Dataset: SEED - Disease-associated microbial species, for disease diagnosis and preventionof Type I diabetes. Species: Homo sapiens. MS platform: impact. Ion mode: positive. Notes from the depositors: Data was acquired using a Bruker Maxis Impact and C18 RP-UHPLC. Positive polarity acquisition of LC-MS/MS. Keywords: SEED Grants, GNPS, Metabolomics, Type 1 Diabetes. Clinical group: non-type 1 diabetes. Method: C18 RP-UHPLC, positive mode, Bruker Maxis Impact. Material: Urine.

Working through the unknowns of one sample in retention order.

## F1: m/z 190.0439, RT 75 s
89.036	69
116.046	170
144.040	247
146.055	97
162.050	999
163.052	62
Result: Tentative formulas, best first: C5H8N3O5+, score 0.26. Mass differences fit CO to 162.050.

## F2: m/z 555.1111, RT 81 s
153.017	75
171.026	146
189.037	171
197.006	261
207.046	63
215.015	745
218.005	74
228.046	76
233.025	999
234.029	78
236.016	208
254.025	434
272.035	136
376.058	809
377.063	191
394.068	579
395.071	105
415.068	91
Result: Tentative formulas, best first: C25H24NaO13+, score 0.23.

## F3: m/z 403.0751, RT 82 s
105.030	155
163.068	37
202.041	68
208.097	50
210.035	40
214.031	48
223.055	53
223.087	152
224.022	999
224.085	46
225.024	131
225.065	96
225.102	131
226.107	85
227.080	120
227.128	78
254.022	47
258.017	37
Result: Tentative formulas, best first: C17H20N2NaO4S2+, score 0.15.

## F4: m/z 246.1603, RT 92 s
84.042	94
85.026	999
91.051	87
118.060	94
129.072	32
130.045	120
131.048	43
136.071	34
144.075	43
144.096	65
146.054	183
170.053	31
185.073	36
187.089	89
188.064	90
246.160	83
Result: Tentative formulas, best first: C14H20N3O+, score 0.11.

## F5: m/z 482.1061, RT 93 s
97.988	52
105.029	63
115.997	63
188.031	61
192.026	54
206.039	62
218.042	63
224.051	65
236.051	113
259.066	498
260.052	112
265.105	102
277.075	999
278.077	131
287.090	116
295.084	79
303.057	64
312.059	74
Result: Tentative formulas, best first: C16H24N3O12S+, score 0.10.

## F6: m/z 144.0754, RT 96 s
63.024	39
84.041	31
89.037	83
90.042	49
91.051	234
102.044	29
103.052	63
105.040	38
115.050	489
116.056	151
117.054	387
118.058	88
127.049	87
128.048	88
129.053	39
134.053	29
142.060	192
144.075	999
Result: Tentative formulas, best first: C5H10N3O2+, score 0.85. Top candidate: [M+H]+ of C5H9N3O2. Under C5H10N3O2+: main product ions: 127.049 C5H7N2O2+, 115.050 C4H7N2O2+, 103.052 C3H7N2O2+, 91.051 C2H7N2O2+. Mass differences fit NH3 to 127.049.

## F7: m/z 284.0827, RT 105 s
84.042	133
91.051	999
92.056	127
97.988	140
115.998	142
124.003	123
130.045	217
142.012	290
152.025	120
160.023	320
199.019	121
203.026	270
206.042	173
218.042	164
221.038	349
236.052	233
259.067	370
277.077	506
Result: By mass alone: 142.012 C5H4NO4+.

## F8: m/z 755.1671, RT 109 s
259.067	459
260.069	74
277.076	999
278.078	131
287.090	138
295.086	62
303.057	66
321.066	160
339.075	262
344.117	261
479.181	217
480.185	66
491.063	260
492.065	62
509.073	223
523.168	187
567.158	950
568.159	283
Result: Tentative formulas, best first: C32H35O21+, score 0.42.

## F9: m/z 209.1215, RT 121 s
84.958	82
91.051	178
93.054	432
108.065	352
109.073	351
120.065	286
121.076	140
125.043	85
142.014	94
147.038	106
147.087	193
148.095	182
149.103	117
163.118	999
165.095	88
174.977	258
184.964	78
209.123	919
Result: By mass alone: 108.065 C3H10NO3+, 93.054 C3H9O3+.

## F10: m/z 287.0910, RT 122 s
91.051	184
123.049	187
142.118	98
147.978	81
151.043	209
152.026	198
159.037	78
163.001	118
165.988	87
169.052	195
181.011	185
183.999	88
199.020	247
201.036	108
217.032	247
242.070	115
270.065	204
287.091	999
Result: Mass differences fit NH3 to 270.065, CH3NO to 242.070.

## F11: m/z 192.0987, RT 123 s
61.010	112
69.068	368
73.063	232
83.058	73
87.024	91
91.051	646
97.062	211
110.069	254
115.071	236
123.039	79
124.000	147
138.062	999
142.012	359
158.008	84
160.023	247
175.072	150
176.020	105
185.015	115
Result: Best ion formula, uncertain: C6H14N3O4+. May be an in-source fragment.

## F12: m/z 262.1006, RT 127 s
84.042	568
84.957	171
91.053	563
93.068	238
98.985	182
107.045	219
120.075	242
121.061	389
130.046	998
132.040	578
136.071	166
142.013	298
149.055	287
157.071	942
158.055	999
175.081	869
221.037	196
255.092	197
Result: By mass alone: 142.013 C5H4NO4+.

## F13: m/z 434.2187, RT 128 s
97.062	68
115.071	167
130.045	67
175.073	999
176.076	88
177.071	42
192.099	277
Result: Composition C23H32NO7+; not identified further. A better scan would help confirm this. Much of the strong signal is not assigned to this ion.

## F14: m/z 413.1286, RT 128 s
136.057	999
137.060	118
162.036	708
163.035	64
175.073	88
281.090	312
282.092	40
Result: Tentative formulas, best first: C20H21N4O4S+, score 0.16.

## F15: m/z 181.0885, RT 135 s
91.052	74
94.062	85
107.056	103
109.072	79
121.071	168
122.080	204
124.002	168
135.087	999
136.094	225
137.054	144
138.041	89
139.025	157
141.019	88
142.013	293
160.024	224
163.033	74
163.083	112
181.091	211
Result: No annotation.

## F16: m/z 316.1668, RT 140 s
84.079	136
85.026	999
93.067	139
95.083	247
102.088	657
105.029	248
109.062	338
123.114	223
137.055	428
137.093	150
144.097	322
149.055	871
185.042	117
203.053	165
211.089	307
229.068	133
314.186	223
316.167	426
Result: By mass alone: 84.079 C5H10N+.

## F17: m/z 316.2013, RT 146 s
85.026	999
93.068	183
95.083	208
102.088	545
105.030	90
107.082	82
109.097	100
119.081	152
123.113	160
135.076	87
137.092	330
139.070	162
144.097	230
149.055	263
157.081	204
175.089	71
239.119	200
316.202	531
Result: Unknown.

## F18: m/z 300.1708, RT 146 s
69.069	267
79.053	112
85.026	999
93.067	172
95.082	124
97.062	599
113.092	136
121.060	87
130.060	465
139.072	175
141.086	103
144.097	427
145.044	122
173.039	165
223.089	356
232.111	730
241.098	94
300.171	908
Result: Tentative formulas, best first: C17H22N3O2+, score 0.70. Top candidate: [M+H]+ of C17H21N3O2. Under C17H22N3O2+: assigned ions: 241.098 C14H13N2O2+, 223.089 C14H11N2O+, 130.060 C4H8N3O2+, 93.067 C2H9N2O2+, 79.053 C6H7+, 69.069 C5H9+.

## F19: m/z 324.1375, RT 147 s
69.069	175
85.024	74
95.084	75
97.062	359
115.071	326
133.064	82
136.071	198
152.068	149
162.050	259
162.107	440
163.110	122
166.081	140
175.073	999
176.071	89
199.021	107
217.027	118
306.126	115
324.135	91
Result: Mass differences fit H2O to 306.126. By mass alone: 69.069 C5H9+.

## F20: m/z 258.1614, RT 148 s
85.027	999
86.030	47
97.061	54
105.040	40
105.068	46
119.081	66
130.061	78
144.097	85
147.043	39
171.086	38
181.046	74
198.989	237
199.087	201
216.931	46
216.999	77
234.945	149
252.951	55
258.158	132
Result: Tentative formulas, best first: C15H20N3O+, score 0.08. Mass differences fit C3H9N to 199.087.

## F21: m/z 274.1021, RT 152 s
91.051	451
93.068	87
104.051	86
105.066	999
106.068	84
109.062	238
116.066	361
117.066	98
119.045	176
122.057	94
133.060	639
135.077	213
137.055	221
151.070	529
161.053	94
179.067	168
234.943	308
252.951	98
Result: Tentative formulas, best first: C10H16N3O6+, score 0.13.

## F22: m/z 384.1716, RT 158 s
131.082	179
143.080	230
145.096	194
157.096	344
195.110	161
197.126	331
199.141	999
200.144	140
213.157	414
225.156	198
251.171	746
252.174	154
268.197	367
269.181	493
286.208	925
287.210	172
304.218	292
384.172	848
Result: By mass alone: 145.096 C6H13N2O2+.

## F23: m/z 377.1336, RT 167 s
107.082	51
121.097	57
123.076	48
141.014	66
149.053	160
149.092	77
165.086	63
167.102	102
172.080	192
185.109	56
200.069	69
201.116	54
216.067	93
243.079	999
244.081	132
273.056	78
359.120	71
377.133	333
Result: Tentative formulas, best first: C19H22FN2O3S+, score 0.65; C19H19F2N2O4+, score 0.27. Top candidate: [M+H]+ of C19H21FN2O3S. Under C19H22FN2O3S+: peaks explained: 359.120 C19H20FN2O2S+, 273.056 C15H13O3S+, 200.069 C12H10NO2+, 172.080 C8H14NOS+, 165.086 C6H14FN2S+, 149.092 C5H13N2O3+, 149.053 C5H10FN2S+, 123.076 C3H11N2O3+, 121.097 C4H13N2O2+, 107.082 C3H11N2O2+.

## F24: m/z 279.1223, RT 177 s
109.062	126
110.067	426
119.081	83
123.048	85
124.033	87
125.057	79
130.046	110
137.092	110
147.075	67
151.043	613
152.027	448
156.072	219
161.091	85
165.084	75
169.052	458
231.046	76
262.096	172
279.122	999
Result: Mass differences fit NH3 to 262.096. By mass alone: 147.075 C5H11N2O3+.

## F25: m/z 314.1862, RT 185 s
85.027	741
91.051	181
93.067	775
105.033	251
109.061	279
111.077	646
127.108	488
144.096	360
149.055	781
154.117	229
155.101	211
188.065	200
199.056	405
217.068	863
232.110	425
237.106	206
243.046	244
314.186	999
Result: No confident match or formula.
